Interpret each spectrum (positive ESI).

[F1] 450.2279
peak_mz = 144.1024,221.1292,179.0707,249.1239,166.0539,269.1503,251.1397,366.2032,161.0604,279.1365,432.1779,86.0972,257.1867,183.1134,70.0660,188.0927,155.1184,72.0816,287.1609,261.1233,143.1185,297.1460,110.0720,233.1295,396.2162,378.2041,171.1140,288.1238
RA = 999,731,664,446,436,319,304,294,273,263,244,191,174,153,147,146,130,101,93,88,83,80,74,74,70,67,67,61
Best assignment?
Low-mass fragments fit 171.1140 C8H15N2O2+, 155.1184 C8H15N2O+, 144.1024 C7H14NO2+, 143.1185 C7H15N2O+, 110.0720 C5H8N3+, 86.0972 C5H12N+, 72.0816 C4H10N+, 70.0660 C4H8N+. tR 6.3 min.

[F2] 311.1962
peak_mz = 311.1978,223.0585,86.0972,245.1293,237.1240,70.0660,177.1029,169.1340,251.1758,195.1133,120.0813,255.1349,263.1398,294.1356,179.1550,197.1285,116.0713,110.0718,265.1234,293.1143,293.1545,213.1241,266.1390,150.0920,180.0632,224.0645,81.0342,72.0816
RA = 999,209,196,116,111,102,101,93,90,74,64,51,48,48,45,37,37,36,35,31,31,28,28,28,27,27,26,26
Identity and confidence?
Ion formula probably C16H27N2O4+. The call may need more than this one scan. Confidence 0.69. tR 6.4 min.
Fragment ions: 311.1978 precursor; 266.1390 C14H20NO4+ loss of C2H7N; 263.1398 C14H19N2O3+ loss of C2H8O; 255.1349 C12H19N2O4+ loss of C4H8; 251.1758 C14H23N2O2+ loss of C2H4O2; 245.1293 C14H17N2O2+ loss of C2H10O2; 237.1240 C12H17N2O3+ loss of C4H10O; 213.1241 C10H17N2O3+ loss of C6H10O; 197.1285 C10H17N2O2+; 195.1133 C10H15N2O2+; 179.1550 C11H19N2+; 177.1029 C10H13N2O+; 169.1340 C9H17N2O+; 150.0920 C9H12NO+; 120.0813 C8H10N+; 116.0713 C5H10NO2+; 86.0972 C5H12N+; 81.0342 C5H5O+; 72.0816 C4H10N+; 70.0660 C4H8N+

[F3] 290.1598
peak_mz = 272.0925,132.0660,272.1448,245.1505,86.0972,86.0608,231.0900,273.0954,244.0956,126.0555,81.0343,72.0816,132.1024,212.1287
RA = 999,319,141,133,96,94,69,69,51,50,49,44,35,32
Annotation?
Low-mass fragments fit 132.0660 C5H10NO3+, 86.0972 C5H12N+, 86.0608 C4H8NO+. tR 6.4 min.

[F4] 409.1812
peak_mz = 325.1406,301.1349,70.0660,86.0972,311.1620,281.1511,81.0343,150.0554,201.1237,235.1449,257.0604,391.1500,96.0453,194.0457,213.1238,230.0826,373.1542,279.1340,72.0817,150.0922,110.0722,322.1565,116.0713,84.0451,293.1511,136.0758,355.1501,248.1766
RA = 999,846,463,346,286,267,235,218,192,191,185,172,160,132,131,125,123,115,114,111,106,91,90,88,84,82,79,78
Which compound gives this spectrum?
Low-mass fragments fit 150.0922 C9H12NO+, 116.0713 C5H10NO2+, 110.0722 C5H8N3+, 96.0453 C5H6NO+, 86.0972 C5H12N+, 84.0451 C4H6NO+, 81.0343 C5H5O+, 72.0817 C4H10N+, 70.0660 C4H8N+. tR 6.4 min.

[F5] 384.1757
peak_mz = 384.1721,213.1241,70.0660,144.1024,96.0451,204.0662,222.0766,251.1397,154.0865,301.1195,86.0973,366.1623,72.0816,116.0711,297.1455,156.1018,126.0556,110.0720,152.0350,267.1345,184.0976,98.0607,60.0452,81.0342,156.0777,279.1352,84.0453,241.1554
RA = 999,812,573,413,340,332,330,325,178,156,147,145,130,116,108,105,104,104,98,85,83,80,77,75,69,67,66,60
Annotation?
Candidate ion formulas, none certain: C17H26N3O7+ 0.58. Top candidate: [M+H]+ of C17H25N3O7. Assuming C17H26N3O7+: assigned ions: 301.1195 C16H17N2O4+, 297.1455 C14H21N2O5+, 279.1352 C14H19N2O4+, 267.1345 C13H19N2O4+, 251.1397 C13H19N2O3+, 241.1554 C12H21N2O3+, 222.0766 C11H12NO4+, 213.1241 C10H17N2O3+, 204.0662 C11H10NO3+, 184.0976 C9H14NO3+, 156.1018 C8H14NO2+, 156.0777 C6H10N3O2+, 154.0865 C8H12NO2+, 152.0350 C7H6NO3+, 144.1024 C7H14NO2+, 126.0556 C6H8NO2+, 116.0711 C5H10NO2+, 110.0720 C5H8N3+, 98.0607 C5H8NO+, 96.0451 C5H6NO+, 86.0973 C5H12N+, 84.0453 C4H6NO+, 81.0342 C5H5O+, 72.0816 C4H10N+, 70.0660 C4H8N+, 60.0452 C2H6NO+. tR 6.4 min.

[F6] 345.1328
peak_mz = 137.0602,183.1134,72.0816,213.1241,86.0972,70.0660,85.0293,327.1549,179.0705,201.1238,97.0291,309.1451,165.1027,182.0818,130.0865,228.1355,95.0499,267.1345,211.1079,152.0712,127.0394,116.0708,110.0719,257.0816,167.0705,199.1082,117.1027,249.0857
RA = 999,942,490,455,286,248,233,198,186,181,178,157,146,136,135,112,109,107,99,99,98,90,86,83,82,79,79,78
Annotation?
Low-mass fragments fit 165.1027 C9H13N2O+, 152.0712 C8H10NO2+, 130.0865 C6H12NO2+, 127.0394 C6H7O3+, 117.1027 C5H13N2O+, 116.0708 C5H10NO2+, 110.0719 C5H8N3+, 97.0291 C5H5O2+, 95.0499 C6H7O+, 86.0972 C5H12N+, 85.0293 C4H5O2+, 72.0816 C4H10N+, 70.0660 C4H8N+. tR 6.4 min.

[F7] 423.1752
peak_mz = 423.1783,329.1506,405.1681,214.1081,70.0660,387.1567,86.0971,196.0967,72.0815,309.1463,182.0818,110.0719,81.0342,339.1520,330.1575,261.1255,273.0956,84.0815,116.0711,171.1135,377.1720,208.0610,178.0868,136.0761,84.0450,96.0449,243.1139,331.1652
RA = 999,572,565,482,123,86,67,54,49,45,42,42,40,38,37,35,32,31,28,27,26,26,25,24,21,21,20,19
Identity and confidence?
Neutral losses: 2 H2O to 387.1567. Low-mass fragments fit 110.0719 C5H8N3+, 86.0971 C5H12N+, 84.0815 C5H10N+, 81.0342 C5H5O+, 72.0815 C4H10N+, 70.0660 C4H8N+. Candidate ion formulas, none certain: C15H28ClN6O6+ 0.09. tR 6.4 min.

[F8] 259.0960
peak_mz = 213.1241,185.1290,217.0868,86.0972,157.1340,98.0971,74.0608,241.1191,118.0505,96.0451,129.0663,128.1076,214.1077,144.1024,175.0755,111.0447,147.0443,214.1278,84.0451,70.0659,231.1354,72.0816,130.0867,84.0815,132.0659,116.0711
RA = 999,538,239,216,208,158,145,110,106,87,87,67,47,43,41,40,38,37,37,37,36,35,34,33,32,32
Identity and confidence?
Neutral losses: C2H2O to 217.0868. Low-mass fragments fit 129.0663 C5H9N2O2+, 128.1076 C7H14NO+, 98.0971 C6H12N+, 96.0451 C5H6NO+, 86.0972 C5H12N+, 74.0608 C3H8NO+. tR 6.4 min.

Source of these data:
Source given for the study: cereal vinegar sediment (food)
Mass spectrometer: Q Exactive HF-X
Sample: method: positive mode, HSS T3, Q Exactive HF-X; extract: 80% methanol; material: cereal vinegar sediment
Study: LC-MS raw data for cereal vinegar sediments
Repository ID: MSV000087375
